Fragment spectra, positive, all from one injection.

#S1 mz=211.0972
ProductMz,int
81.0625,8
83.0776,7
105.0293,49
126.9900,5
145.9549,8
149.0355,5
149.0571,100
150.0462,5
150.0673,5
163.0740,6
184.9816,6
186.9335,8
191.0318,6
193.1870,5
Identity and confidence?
The ion is C11H15O4+. This scan alone may not settle the call. Some main peaks are unassigned, so the spectrum may be mixed. Observed at 0.2 min.

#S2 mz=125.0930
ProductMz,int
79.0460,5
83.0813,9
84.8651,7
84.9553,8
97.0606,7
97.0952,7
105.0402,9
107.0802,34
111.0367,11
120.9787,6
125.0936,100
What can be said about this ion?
Tentative composition C6H14NaO+. This scan alone may not settle the call. Observed at 1.6 min.

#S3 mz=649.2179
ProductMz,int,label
91.0339,5,
127.0347,9,
145.0434,15,
163.0587,62,C6H11O5+
305.0843,5,C12H17O9+
325.1104,24,C12H21O10+
326.1253,4,
337.1052,100,C20H17O5+
338.1117,6,
353.0934,7,C9H21O14+
365.1096,5,C14H21O11+
434.1137,4,
450.1270,4,
477.1042,5,C15H25O17+
What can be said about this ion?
Tentative composition C24H41O20+. Observed at 0.3 min.

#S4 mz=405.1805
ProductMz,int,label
163.0716,9,C5H11N2O4+
199.0641,13,
217.0703,32,
235.0802,16,
245.0695,100,C16H9N2O+
249.0317,8,
263.0796,100,C16H11N2O2+
264.0842,10,
323.1594,10,C21H23O3+ (C3H2N2O lost)
325.1451,8,
326.0933,8,
341.1736,11,
359.1724,18,C23H23N2O2+ (CH2O2 lost)
405.1807,9,precursor
Best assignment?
Tentative composition C24H25N2O4+. This scan alone may not settle the call. Observed at 1.5 min.

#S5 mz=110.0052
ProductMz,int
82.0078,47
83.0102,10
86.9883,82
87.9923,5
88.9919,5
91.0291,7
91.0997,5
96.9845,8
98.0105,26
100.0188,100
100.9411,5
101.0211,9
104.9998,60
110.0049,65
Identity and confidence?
Tentative composition C5H4NS+. This ion alone may not settle the call. Some main peaks are unassigned, so the spectrum may be mixed. Observed at 0.2 min.

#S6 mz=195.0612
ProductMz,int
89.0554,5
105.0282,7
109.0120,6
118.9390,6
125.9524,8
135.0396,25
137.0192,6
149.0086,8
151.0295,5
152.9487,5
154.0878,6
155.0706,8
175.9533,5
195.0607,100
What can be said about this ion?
Tentative composition C8H12NaO4+. This scan alone may not settle the call. Observed at 1.9 min.

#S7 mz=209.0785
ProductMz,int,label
99.0224,6,
105.0301,12,C5H6NaO+
109.0948,7,
123.0405,7,C5H8NaO2+ (C4H6O2 lost)
149.0567,100,C7H10NaO2+ (C2H4O2 lost)
176.0281,7,
184.9901,7,
192.1485,8,
209.0758,93,precursor
Annotation?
Tentative composition C9H14NaO4+. Observed at 1.2 min.

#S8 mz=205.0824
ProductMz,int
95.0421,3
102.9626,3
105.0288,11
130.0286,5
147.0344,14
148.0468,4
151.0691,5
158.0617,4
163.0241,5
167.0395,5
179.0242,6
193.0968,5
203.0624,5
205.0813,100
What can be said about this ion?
Tentative composition C10H14NaO3+. This scan alone may not settle the call. Observed at 2.0 min.

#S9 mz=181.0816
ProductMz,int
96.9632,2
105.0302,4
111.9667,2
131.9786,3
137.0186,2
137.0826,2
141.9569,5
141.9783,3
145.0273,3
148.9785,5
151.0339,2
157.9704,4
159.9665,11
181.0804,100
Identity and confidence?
Likely inorganic or metal-containing ion. This scan alone may not settle the call. Observed at 1.7 min.

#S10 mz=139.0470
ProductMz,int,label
93.0387,3,
96.9958,3,
100.0230,2,
111.0021,3,
121.0361,100,C4H6N2NaO+ (H2O lost)
122.0358,3,
139.0483,59,precursor
Which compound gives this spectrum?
The ion is C4H8N2NaO2+. This scan alone may not settle the call. Observed at 0.3 min.
Ranked candidates for C4H8N2O2 [M+Na]+: CC(=O)NNC(C)=O, p=8% | 2-hydroxyiminobutanamide, CCC(=NO)C(N)=O, p=3% | none of these, p=89%

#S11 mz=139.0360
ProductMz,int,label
88.9368,8,
93.0294,28,C4H6NaO+ (CH2O2 lost)
97.9870,5,
111.0033,7,C3H4NaO3+ (C2H4 lost)
111.0405,21,C4H8NaO2+ (CO lost)
121.0615,8,
125.0162,8,
125.0381,8,
139.0375,100,precursor
Identity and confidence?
Tentative composition C5H8NaO3+. Observed at 1.4 min.
Ranked candidates for C5H8O3 [M+Na]+: formyl 2-methylpropanoate, CC(C)C(=O)OC=O, p=7% | (2-methyl-1-oxopropan-2-yl) formate, CC(C)(C=O)OC=O, p=6% | none of these, p=87%

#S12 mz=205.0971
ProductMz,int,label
83.0842,6,
105.0324,6,C7H5O+
114.0848,7,
116.0619,7,
117.0662,6,C4H9N2O2+ (C7H4 lost)
141.9810,8,
146.0531,25,
166.0562,8,
185.0284,11,
188.0422,7,
188.0704,100,C11H10NO2+ (NH3 lost)
189.0731,26,
192.0555,8,
205.0977,20,precursor
Which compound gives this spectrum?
C11H13N2O2+; most likely C11H12N2O2 as [M+H]+. No structure assigned. Observed at 1.3 min.

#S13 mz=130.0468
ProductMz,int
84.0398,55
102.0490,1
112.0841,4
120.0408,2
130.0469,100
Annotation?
The ion is C3H9NNaO3+. This scan alone may not settle the call. Observed at 0.3 min.

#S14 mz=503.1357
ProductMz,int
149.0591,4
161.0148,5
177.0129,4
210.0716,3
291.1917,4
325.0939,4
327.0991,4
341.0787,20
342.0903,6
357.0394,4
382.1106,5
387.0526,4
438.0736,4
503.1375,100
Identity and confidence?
Mass differences fit C6H10O5 to 341.0787, C6H8O6 to 327.0991. Observed at 0.6 min.

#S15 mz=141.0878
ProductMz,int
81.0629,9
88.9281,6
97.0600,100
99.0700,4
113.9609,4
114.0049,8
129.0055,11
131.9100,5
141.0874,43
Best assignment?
Tentative composition C6H14NaO2+. This scan alone may not settle the call. Some main peaks are unassigned, so the spectrum may be mixed. Observed at 1.7 min.

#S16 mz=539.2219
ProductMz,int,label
209.0778,3,
225.1082,20,C10H18NaO4+
226.1115,5,
245.0730,3,
255.1247,3,
289.1232,3,
295.0318,5,
331.0302,3,
336.9687,5,
337.1052,100,
338.1073,22,
358.0269,4,
404.0509,4,
407.0943,5,
Identity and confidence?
Tentative composition C28H36NaO9+. Observed at 2.1 min.

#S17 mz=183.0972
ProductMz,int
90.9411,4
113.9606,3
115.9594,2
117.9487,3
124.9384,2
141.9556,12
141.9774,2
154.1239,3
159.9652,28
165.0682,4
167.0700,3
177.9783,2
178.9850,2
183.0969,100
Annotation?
Likely inorganic or metal-containing ion. This scan alone may not settle the call. Observed at 1.4 min.

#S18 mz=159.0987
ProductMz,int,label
93.0646,4,
97.0618,32,C4H10NaO+ (C2H6O2 lost)
106.9895,5,
112.9895,5,
113.0556,4,
114.9963,6,
121.0024,4,
124.9979,13,
128.9477,5,
134.0380,4,
135.9463,12,
140.9752,5,
141.0874,100,C6H14NaO2+ (H2O lost)
159.1004,16,precursor
What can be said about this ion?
Tentative composition C6H16NaO3+. This ion alone may not settle the call. Observed at 1.7 min.

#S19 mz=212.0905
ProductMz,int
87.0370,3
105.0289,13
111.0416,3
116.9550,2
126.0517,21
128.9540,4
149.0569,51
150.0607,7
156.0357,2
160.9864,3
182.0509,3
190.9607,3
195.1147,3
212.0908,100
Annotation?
C10H14NO4+; most likely C10H10O4 as [M+NH4]+. No structure assigned. Observed at 0.5 min.

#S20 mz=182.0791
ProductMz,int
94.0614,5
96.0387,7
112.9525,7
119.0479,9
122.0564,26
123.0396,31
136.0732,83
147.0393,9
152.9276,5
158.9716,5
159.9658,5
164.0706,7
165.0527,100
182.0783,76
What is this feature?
The ion is C9H12NO3+. This scan alone may not settle the call. Observed at 0.4 min.

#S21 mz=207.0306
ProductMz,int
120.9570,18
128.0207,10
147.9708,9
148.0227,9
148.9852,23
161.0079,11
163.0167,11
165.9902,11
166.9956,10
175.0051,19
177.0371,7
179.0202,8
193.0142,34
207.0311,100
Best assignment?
Mass differences fit CH4O to 175.0051. Observed at 0.3 min.

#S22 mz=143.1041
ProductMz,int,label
85.0586,13,
88.9599,2,
97.0980,11,
97.9602,2,
105.0655,2,
107.0812,30,
109.0027,2,
113.9579,2,
125.0927,79,C6H14NaO+ (H2O lost)
126.0985,3,
143.1043,100,precursor
What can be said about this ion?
Tentative composition C6H16NaO2+. This ion alone may not settle the call. Observed at 1.5 min.

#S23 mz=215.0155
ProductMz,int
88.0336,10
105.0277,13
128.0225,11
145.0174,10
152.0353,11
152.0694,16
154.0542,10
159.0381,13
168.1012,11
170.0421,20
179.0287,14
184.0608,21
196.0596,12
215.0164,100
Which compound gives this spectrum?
The ion is C6H8NaO7+. This ion alone may not settle the call. Observed at 0.3 min.

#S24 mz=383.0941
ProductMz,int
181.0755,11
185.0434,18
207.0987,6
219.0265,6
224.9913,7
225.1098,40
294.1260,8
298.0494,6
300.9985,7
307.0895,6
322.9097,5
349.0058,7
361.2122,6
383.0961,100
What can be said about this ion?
Tentative composition C15H20NaO10+. This scan alone may not settle the call. Observed at 1.8 min.

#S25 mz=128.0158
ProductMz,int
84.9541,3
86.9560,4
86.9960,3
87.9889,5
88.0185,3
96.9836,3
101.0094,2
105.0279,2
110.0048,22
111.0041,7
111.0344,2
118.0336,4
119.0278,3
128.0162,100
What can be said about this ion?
The ion is C5H6NOS+. This scan alone may not settle the call. Observed at 0.2 min.

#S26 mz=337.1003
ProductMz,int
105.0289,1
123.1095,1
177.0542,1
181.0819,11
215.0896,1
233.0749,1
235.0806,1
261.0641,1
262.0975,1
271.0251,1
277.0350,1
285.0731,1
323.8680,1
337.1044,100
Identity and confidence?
Tentative formulas, best first: C15H17N2O7+ (75% of fragment height). Observed at 1.8 min.

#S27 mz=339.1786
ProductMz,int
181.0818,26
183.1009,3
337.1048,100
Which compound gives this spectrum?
Tentative composition C16H28NaO6+. Some main peaks are unassigned, so the spectrum may be mixed. Observed at 1.8 min.

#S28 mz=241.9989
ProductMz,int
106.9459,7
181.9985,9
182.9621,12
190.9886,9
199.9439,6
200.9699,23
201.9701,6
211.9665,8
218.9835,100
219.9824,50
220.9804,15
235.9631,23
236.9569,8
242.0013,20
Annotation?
Likely inorganic or metal-containing ion. Observed at 0.2 min.

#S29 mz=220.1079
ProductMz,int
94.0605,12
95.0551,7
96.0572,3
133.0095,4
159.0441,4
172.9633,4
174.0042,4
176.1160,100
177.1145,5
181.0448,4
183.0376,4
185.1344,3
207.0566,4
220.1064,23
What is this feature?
Mass differences fit CO2 to 176.1160. Tentative formulas, best first: C11H14N3O2+ (43% of fragment height). Observed at 0.7 min.

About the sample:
Organism or sample type: Homo sapiens
Acquired on: maXis
Material: skin
Clinical group: healthy
Project: DrugMetabolism
